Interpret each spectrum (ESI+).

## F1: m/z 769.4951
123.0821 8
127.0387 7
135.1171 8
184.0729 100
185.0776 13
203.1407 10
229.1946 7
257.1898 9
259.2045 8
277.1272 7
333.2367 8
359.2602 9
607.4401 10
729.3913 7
Low-mass fragments fit 135.1171 C10H15+. RT = 8.3 min

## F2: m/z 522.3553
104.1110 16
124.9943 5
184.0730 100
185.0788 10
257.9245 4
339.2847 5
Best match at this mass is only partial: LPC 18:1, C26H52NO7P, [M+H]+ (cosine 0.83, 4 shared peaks). RT = 6.1 min

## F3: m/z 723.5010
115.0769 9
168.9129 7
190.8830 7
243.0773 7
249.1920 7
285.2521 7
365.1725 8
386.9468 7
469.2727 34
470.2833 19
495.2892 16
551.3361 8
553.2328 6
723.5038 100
Not annotated. RT = 9.1 min

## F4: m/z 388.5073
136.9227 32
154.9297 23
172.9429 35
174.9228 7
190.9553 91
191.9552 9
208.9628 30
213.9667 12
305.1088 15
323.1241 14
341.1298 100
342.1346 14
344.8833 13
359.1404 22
Likely inorganic or metal-containing ion. RT = 5.2 min

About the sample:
Study organism: Coral
Mass spectrometer: Q Exactive
Data set: Coral Organelles
